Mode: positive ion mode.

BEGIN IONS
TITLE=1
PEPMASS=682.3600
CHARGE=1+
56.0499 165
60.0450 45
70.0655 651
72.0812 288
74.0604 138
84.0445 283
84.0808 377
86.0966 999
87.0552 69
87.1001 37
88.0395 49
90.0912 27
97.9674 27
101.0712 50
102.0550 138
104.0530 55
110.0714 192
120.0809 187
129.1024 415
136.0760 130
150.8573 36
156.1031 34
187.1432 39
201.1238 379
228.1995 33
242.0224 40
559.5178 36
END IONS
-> Fragments with one fitting formula: 136.0760 C8H10NO+, 120.0809 C8H10N+, 110.0714 C5H8N3+, 102.0550 C4H8NO2+, 101.0712 C4H9N2O+, 87.0552 C3H7N2O+, 86.0966 C5H12N+, 84.0808 C5H10N+, 84.0445 C4H6NO+, 74.0604 C3H8NO+, 72.0812 C4H10N+, 70.0655 C4H8N+, 56.0499 C3H6N+. Often a marker: 120.0809 (phenylalanine immonium), 110.0714 (histidine immonium), 86.0966 (leucine or isoleucine immonium); isomers are possible. Eluted at 4.1 min.

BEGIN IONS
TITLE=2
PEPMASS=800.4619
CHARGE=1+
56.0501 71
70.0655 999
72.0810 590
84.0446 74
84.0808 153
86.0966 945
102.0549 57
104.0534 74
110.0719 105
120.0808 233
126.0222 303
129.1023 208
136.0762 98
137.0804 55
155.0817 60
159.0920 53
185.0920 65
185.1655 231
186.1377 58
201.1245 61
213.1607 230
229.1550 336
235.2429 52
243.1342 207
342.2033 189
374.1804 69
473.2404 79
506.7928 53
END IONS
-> Fragments with one fitting formula: 159.0920 C10H11N2+, 155.0817 C7H11N2O2+, 136.0762 C8H10NO+, 120.0808 C8H10N+, 102.0549 C4H8NO2+, 86.0966 C5H12N+, 84.0808 C5H10N+, 84.0446 C4H6NO+, 72.0810 C4H10N+, 70.0655 C4H8N+, 56.0501 C3H6N+. Often a marker: 120.0808 (phenylalanine immonium), 86.0966 (leucine or isoleucine immonium), 84.0808 (lysine or pipecolate immonium); isomers are possible. Eluted at 3.7 min.

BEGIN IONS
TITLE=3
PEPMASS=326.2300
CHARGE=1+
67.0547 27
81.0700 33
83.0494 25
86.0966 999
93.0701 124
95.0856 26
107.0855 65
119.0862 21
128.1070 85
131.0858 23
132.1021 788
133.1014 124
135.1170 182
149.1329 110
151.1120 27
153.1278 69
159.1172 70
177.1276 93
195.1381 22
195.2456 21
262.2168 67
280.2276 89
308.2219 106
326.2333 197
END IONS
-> Fragments with one fitting formula: 132.1021 C6H14NO2+, 128.1070 C7H14NO+, 107.0855 C8H11+, 93.0701 C7H9+, 86.0966 C5H12N+. Often a marker: 86.0966 (leucine or isoleucine immonium); isomers are possible. Eluted at 4.2 min.

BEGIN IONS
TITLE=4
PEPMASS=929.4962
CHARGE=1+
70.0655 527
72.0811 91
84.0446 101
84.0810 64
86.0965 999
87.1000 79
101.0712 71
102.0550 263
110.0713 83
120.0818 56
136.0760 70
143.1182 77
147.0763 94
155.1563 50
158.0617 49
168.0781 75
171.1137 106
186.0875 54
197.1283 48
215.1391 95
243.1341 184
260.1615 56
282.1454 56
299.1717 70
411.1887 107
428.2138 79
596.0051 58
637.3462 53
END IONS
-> Fragments with one fitting formula: 147.0763 C5H11N2O3+, 143.1182 C7H15N2O+, 136.0760 C8H10NO+, 110.0713 C5H8N3+, 102.0550 C4H8NO2+, 101.0712 C4H9N2O+, 86.0965 C5H12N+, 84.0810 C5H10N+, 84.0446 C4H6NO+, 72.0811 C4H10N+, 70.0655 C4H8N+. Often a marker: 86.0965 (leucine or isoleucine immonium), 70.0655 (proline immonium); isomers are possible. Eluted at 3.2 min.

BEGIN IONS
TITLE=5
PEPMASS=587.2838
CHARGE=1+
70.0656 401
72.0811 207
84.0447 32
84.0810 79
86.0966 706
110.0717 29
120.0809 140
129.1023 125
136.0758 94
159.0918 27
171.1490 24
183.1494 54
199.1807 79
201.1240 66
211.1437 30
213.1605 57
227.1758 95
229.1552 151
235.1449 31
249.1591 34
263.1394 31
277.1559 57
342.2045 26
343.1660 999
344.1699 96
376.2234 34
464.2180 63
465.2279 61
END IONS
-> Ion C33H39N4O6+, likely [M+H]+ of C33H38N4O6; structure open. (p = 0.82). Eluted at 3.8 min.
Peak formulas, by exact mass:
  70.0656: C4H8N+
  72.0811: C4H10N+
  84.0810: C5H10N+
  86.0966: C5H12N+
  120.0809: C8H10N+
  136.0758: C8H10NO+
  183.1494: C10H19N2O+
  199.1807: C11H23N2O+
  201.1240: C9H17N2O3+
  213.1605: C11H21N2O2+
  227.1758: C12H23N2O2+
  229.1552: C11H21N2O3+
  277.1559: C15H21N2O3+
  343.1660: C19H23N2O4+
  464.2180: C26H30N3O5+

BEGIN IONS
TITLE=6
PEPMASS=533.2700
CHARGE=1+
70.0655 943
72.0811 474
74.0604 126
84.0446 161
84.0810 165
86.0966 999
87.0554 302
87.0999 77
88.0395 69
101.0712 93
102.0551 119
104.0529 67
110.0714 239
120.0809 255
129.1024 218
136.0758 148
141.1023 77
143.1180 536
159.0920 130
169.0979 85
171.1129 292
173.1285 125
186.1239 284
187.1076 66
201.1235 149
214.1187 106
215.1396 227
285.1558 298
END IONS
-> Fragments with one fitting formula: 171.1129 C8H15N2O2+, 159.0920 C10H11N2+, 143.1180 C7H15N2O+, 141.1023 C7H13N2O+, 136.0758 C8H10NO+, 120.0809 C8H10N+, 110.0714 C5H8N3+, 102.0551 C4H8NO2+, 101.0712 C4H9N2O+, 88.0395 C3H6NO2+, 87.0554 C3H7N2O+, 86.0966 C5H12N+, 84.0810 C5H10N+, 84.0446 C4H6NO+, 74.0604 C3H8NO+, 72.0811 C4H10N+, 70.0655 C4H8N+. Often a marker: 120.0809 (phenylalanine immonium), 110.0714 (histidine immonium), 86.0966 (leucine or isoleucine immonium); isomers are possible. Eluted at 2.7 min.

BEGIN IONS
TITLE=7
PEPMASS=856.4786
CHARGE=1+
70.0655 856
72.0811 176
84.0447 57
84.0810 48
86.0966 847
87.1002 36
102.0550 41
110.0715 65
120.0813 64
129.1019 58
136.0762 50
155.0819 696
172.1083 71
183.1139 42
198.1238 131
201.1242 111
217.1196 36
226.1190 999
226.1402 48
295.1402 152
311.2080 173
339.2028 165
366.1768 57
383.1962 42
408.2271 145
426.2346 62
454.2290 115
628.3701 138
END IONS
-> Fragments with one fitting formula: 172.1083 C7H14N3O2+, 155.0819 C7H11N2O2+, 136.0762 C8H10NO+, 120.0813 C8H10N+, 110.0715 C5H8N3+, 86.0966 C5H12N+, 84.0447 C4H6NO+, 72.0811 C4H10N+, 70.0655 C4H8N+. Often a marker: 86.0966 (leucine or isoleucine immonium), 70.0655 (proline immonium); isomers are possible. Eluted at 3.6 min.

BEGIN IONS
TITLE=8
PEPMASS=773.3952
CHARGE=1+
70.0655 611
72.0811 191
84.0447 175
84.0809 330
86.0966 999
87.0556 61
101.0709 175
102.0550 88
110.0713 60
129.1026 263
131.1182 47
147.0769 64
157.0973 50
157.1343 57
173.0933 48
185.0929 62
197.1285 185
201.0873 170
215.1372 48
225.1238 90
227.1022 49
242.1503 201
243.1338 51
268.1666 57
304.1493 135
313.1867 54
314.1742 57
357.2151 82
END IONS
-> Fragments with one fitting formula: 157.1343 C8H17N2O+, 147.0769 C5H11N2O3+, 110.0713 C5H8N3+, 102.0550 C4H8NO2+, 101.0709 C4H9N2O+, 87.0556 C3H7N2O+, 86.0966 C5H12N+, 84.0809 C5H10N+, 84.0447 C4H6NO+, 72.0811 C4H10N+, 70.0655 C4H8N+. Often a marker: 86.0966 (leucine or isoleucine immonium), 84.0809 (lysine or pipecolate immonium), 84.0447 (glutamate or glutamine fragment); isomers are possible. Eluted at 2.6 min.

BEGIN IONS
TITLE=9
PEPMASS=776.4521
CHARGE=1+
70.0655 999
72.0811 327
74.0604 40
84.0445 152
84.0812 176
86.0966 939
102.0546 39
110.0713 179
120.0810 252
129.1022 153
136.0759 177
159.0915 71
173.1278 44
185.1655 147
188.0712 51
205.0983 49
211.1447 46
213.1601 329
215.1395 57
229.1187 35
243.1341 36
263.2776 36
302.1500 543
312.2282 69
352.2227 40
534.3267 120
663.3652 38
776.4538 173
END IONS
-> Ion C36H63N7NaO10+, likely [M+Na]+ of C36H63N7O10; structure open. Another ion of the same compound would help confirm this. (p = 0.87). Eluted at 3.7 min.
Peak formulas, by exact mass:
  70.0655: C4H8N+
  72.0811: C4H10N+
  84.0445: C4H6NO+
  84.0812: C5H10N+
  86.0966: C5H12N+
  110.0713: C5H8N3+
  120.0810: C8H10N+
  136.0759: C8H10NO+
  159.0915: C10H11N2+
  173.1278: C8H17N2O2+
  185.1655: C10H21N2O+
  188.0712: C11H10NO2+
  211.1447: C11H19N2O2+
  213.1601: C11H21N2O2+
  215.1395: C10H19N2O3+
  302.1500: C16H20N3O3+
  312.2282: C16H30N3O3+
  776.4538: C36H63N7NaO10+ precursor

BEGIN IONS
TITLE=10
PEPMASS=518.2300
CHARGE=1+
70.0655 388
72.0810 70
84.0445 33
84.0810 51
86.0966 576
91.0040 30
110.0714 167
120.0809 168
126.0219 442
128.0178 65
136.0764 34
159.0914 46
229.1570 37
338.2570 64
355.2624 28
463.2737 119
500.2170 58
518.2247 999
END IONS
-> Fragments with one fitting formula: 159.0914 C10H11N2+, 136.0764 C8H10NO+, 120.0809 C8H10N+, 110.0714 C5H8N3+, 86.0966 C5H12N+, 84.0810 C5H10N+, 84.0445 C4H6NO+, 72.0810 C4H10N+, 70.0655 C4H8N+. Often a marker: 120.0809 (phenylalanine immonium), 110.0714 (histidine immonium), 86.0966 (leucine or isoleucine immonium); isomers are possible. Eluted at 3.7 min.

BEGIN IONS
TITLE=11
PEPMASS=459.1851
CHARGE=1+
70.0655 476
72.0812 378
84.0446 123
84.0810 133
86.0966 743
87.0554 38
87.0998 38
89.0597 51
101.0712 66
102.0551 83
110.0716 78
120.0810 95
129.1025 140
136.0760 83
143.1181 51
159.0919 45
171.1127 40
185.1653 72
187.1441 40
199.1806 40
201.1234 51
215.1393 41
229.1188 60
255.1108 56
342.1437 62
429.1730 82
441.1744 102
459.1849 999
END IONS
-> Precursor loses H2O to 441.1744. Fragments with one fitting formula: 159.0919 C10H11N2+, 143.1181 C7H15N2O+, 136.0760 C8H10NO+, 120.0810 C8H10N+, 110.0716 C5H8N3+, 102.0551 C4H8NO2+, 101.0712 C4H9N2O+, 89.0597 C4H9O2+, 87.0554 C3H7N2O+, 86.0966 C5H12N+, 84.0810 C5H10N+, 84.0446 C4H6NO+, 72.0812 C4H10N+, 70.0655 C4H8N+. Often a marker: 86.0966 (leucine or isoleucine immonium), 84.0810 (lysine or pipecolate immonium), 84.0446 (glutamate or glutamine fragment); isomers are possible. Eluted at 2.8 min.

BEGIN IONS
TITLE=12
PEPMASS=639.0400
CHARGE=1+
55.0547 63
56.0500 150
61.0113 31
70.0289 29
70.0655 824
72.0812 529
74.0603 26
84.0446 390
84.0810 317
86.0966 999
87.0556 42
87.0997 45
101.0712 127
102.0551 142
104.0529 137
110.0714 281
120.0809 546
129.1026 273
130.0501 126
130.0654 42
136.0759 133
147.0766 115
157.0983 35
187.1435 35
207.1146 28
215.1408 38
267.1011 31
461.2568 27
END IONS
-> Fragments with one fitting formula: 147.0766 C5H11N2O3+, 136.0759 C8H10NO+, 130.0501 C5H8NO3+, 120.0809 C8H10N+, 110.0714 C5H8N3+, 102.0551 C4H8NO2+, 101.0712 C4H9N2O+, 86.0966 C5H12N+, 84.0810 C5H10N+, 84.0446 C4H6NO+, 72.0812 C4H10N+, 70.0655 C4H8N+, 56.0500 C3H6N+, 55.0547 C4H7+. Often a marker: 120.0809 (phenylalanine immonium), 110.0714 (histidine immonium), 86.0966 (leucine or isoleucine immonium); isomers are possible. Eluted at 3.9 min.

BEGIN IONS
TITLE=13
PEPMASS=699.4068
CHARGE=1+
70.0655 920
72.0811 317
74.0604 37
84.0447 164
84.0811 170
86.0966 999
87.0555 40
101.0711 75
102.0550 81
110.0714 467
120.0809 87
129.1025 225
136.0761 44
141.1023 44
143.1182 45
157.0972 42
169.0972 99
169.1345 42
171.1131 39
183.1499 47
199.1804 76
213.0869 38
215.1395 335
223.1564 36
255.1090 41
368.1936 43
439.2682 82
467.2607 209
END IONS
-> Fragments with one fitting formula: 120.0809 C8H10N+, 110.0714 C5H8N3+, 102.0550 C4H8NO2+, 101.0711 C4H9N2O+, 86.0966 C5H12N+, 84.0811 C5H10N+, 84.0447 C4H6NO+, 72.0811 C4H10N+, 70.0655 C4H8N+. Often a marker: 110.0714 (histidine immonium), 86.0966 (leucine or isoleucine immonium), 84.0811 (lysine or pipecolate immonium); isomers are possible. Formula candidates: C42H53F2N4O3+, score 0.31. Eluted at 2.9 min.

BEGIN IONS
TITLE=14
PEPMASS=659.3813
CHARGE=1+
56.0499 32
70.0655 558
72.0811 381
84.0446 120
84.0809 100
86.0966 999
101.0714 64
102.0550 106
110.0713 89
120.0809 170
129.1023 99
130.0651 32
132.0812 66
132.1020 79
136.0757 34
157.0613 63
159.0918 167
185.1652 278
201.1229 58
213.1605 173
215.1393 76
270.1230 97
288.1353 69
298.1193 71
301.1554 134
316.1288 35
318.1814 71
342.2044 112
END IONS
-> Fragments with one fitting formula: 159.0918 C10H11N2+, 157.0613 C6H9N2O3+, 132.1020 C6H14NO2+, 132.0812 C9H10N+, 120.0809 C8H10N+, 110.0713 C5H8N3+, 102.0550 C4H8NO2+, 101.0714 C4H9N2O+, 86.0966 C5H12N+, 84.0809 C5H10N+, 84.0446 C4H6NO+, 72.0811 C4H10N+, 70.0655 C4H8N+. Often a marker: 159.0918 (tryptophan immonium), 120.0809 (phenylalanine immonium), 86.0966 (leucine or isoleucine immonium); isomers are possible. Eluted at 3.6 min.

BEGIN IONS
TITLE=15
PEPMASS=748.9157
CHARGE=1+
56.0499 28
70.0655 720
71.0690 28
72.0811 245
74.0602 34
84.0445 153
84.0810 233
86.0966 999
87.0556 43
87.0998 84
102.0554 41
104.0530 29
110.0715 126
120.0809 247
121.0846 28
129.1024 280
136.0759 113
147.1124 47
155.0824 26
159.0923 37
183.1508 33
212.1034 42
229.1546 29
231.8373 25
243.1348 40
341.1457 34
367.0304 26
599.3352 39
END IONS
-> Fragments with one fitting formula: 136.0759 C8H10NO+, 120.0809 C8H10N+, 110.0715 C5H8N3+, 86.0966 C5H12N+, 84.0810 C5H10N+, 84.0445 C4H6NO+, 72.0811 C4H10N+, 70.0655 C4H8N+. Often a marker: 120.0809 (phenylalanine immonium), 86.0966 (leucine or isoleucine immonium), 84.0810 (lysine or pipecolate immonium); isomers are possible. Eluted at 4.1 min.

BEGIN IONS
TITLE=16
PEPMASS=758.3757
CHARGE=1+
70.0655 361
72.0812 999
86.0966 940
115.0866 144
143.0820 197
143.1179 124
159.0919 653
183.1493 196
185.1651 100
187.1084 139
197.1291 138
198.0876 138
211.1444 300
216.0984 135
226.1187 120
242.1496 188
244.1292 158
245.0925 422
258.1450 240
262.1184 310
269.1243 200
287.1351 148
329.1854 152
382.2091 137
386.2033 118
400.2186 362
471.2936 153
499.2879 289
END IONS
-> Fragments with one fitting formula: 159.0919 C10H11N2+, 143.1179 C7H15N2O+, 143.0820 C6H11N2O2+, 115.0866 C5H11N2O+, 86.0966 C5H12N+, 72.0812 C4H10N+, 70.0655 C4H8N+. Often a marker: 159.0919 (tryptophan immonium), 86.0966 (leucine or isoleucine immonium), 70.0655 (proline immonium); isomers are possible. Eluted at 3.2 min.

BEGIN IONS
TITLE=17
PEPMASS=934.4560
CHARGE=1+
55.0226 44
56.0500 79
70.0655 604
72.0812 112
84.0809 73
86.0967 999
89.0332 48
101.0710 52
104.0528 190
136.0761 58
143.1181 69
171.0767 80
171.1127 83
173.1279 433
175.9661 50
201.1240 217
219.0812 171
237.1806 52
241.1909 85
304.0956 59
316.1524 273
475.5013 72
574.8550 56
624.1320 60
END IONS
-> Fragments with one fitting formula: 171.0767 C7H11N2O3+, 143.1181 C7H15N2O+, 136.0761 C8H10NO+, 101.0710 C4H9N2O+, 86.0967 C5H12N+, 84.0809 C5H10N+, 72.0812 C4H10N+, 70.0655 C4H8N+, 56.0500 C3H6N+. Often a marker: 86.0967 (leucine or isoleucine immonium), 70.0655 (proline immonium); isomers are possible. Eluted at 3.4 min.

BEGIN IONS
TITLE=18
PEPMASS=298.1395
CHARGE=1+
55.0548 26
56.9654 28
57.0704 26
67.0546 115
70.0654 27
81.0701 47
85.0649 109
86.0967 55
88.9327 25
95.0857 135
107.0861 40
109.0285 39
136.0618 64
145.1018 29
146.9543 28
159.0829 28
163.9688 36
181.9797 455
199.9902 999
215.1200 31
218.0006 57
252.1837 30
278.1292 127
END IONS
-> Fragments with one fitting formula: 136.0618 C5H6N5+, 95.0857 C7H11+, 86.0967 C5H12N+, 85.0649 C5H9O+, 67.0546 C5H7+. Eluted at 3.8 min.

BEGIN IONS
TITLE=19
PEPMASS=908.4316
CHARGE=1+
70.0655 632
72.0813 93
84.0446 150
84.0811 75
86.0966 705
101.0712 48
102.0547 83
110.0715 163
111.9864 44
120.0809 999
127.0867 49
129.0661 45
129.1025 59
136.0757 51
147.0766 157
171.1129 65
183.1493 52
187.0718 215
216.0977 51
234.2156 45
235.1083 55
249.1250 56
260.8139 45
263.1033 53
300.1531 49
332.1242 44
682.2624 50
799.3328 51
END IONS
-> Fragments with one fitting formula: 171.1129 C8H15N2O2+, 147.0766 C5H11N2O3+, 136.0757 C8H10NO+, 120.0809 C8H10N+, 110.0715 C5H8N3+, 102.0547 C4H8NO2+, 86.0966 C5H12N+, 84.0811 C5H10N+, 84.0446 C4H6NO+, 72.0813 C4H10N+, 70.0655 C4H8N+. Often a marker: 120.0809 (phenylalanine immonium), 110.0715 (histidine immonium), 86.0966 (leucine or isoleucine immonium); isomers are possible. Eluted at 3.4 min.

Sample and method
Organism: Mus musculus
Mass spectrometer: Q Exactive
Run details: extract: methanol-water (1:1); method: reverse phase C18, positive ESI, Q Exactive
Dataset: ABX 3D Mouse Plates 1-16
Keywords: 3DMouse
